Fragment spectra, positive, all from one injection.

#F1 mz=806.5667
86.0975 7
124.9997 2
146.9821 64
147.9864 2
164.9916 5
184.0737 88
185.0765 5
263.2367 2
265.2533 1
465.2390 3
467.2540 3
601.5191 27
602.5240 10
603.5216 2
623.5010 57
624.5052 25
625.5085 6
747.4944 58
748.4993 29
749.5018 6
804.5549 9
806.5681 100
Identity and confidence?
Precursor loses C3H9N to 747.4944. Best ion formula, uncertain: C44H82NNaO8P+. Likely class: Glycerophospholipids. Retention time: 10.7 min.

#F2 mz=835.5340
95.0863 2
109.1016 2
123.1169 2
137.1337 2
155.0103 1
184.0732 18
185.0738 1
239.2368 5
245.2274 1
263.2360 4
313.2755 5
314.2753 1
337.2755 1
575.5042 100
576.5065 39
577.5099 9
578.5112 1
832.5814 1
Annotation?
Tentatively the lipid PI 34:2 (C43H79O13P, [M+H]+). Retention time: 9.9 min.

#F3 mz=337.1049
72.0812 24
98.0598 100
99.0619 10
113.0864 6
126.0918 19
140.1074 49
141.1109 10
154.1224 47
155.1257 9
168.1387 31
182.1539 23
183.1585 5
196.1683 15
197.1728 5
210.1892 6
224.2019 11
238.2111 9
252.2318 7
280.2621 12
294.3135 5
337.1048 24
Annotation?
By mass alone: 168.1387 C10H18NO+, 140.1074 C8H14NO+, 126.0918 C7H12NO+, 72.0812 C4H10N+. Ranked ion formulas (unconfirmed): C16H21N2O2S2+ (54% of fragment height). Retention time: 9.5 min.

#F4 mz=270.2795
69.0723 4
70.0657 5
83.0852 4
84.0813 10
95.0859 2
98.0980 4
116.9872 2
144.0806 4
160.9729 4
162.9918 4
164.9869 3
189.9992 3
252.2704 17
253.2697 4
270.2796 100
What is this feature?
Precursor loses H2O to 252.2704. C17H36NO+; most likely C17H35NO as [M+H]+. No structure assigned. Retention time: 9.6 min.

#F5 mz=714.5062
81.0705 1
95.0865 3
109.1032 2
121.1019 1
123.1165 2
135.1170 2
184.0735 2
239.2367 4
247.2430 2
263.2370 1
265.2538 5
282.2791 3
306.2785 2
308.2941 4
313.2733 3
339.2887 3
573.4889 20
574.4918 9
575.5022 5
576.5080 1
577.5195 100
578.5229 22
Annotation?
Precursor loses C2H8NO4P to 573.4889. Best ion formula, uncertain: C39H73NO8P+. Retention time: 10.6 min.

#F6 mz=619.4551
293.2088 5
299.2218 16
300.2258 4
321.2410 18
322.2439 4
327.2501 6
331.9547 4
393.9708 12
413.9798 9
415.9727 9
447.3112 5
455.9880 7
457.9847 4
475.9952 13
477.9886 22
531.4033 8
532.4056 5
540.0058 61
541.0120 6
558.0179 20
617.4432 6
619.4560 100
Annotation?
Best ion formula, uncertain: C35H64NaO7+. Retention time: 10.7 min.

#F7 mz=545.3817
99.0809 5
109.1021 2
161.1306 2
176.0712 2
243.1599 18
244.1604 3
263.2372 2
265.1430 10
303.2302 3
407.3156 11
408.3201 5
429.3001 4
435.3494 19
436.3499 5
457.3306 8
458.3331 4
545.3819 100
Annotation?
Best ion formula, uncertain: C31H54NaO6+. Retention time: 10.6 min.

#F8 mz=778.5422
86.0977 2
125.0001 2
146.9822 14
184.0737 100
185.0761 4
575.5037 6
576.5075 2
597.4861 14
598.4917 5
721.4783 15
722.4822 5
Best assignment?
C44H77NO8P+; most likely C44H76NO8P as [M+H]+. No structure assigned. Likely class: Glycerophospholipids. Retention time: 9.9 min.

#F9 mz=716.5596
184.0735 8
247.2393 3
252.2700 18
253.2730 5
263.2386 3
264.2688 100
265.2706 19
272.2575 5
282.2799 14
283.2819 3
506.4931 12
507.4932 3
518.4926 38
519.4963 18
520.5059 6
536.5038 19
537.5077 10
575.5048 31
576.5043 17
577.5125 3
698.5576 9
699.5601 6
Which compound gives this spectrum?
Best ion formula, uncertain: C40H79NO7P+. This spectrum alone may not be enough to confirm it. Retention time: 10.3 min.

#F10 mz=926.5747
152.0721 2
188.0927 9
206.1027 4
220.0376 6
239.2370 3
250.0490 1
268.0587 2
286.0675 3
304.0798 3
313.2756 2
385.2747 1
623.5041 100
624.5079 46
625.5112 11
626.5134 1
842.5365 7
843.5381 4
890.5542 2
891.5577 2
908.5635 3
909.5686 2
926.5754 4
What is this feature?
Tentatively CCC=CCC=CCC=CCC=CCC=CCC=CCCC(=O)OC(COC(=O)CCCCCCCCCCCCCCC)COP(=O)(O)OCCNCC1(O)OCC(O)C(O)C1O or a related isomer (C49H84NO13P, [M+H]+). Likely class: Glycerophospholipids. Retention time: 10.3 min.
Structure candidates for C49H84NO13P [M+H]+, most likely first: CCC=CCC=CCC=CCC=CCC=CCC=CCCC(=O)OC(COC(=O)CCCCCCCCCCCCCCC)COP(=O)(O)OCCNCC1(O)OCC(O)C(O)C1O: 0.57; not listed: 0.43

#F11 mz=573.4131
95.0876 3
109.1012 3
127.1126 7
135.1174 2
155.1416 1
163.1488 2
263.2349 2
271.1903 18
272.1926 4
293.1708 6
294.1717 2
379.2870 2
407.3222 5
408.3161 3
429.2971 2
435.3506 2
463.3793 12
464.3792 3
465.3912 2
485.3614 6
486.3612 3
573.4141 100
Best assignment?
Best ion formula, uncertain: C33H58NaO6+. Retention time: 11.0 min.

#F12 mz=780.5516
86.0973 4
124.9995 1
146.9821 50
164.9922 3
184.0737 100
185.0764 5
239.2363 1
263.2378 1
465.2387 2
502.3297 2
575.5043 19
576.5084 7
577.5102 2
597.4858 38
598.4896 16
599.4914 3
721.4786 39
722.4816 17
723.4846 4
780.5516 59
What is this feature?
Precursor loses C3H9N to 721.4786. Best ion formula, uncertain: C42H80NNaO8P+. Likely class: Glycerophospholipids. Retention time: 10.0 min.

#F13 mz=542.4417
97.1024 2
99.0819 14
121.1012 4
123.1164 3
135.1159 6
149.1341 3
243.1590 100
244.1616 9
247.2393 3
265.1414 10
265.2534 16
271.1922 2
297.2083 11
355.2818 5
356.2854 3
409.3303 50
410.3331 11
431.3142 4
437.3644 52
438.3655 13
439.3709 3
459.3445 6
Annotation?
Best ion formula, uncertain: C31H60NO6+. Retention time: 10.9 min.

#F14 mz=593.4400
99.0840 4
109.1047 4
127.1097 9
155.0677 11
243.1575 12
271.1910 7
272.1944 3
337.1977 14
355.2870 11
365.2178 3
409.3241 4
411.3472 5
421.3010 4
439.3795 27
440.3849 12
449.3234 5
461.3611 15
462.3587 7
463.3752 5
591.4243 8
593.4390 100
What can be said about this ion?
Best ion formula, uncertain: C33H62NaO7+. Retention time: 11.0 min.

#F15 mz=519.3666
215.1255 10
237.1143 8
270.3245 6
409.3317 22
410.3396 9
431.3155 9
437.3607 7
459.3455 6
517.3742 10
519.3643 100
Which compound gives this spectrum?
Precursor loses C2H4O2 to 459.3455. C29H52NaO6+; most likely C29H52O6 as [M+Na]+. No structure assigned. Likely class: Glycerolipids. Retention time: 10.5 min.

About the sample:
Source given for the study: food metagenome
Mass spectrometer: maXis
Study design: Untargeted LC-MS/MS metabolomics of a plate of diverse complex food samples from the Global FoodOmics project. Each run is a different food item extracted with ethanol; no treatment comparison is designed.
Preparation in this study: Standard ethanol extraction of food; C18 reversed-phase UHPLC, Bruker maXis Impact, positive polarity LC-MS/MS.
Method: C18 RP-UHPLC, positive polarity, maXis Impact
Material: food
Extract: ethanol
Project: GFOP - Food - Plate9 complex
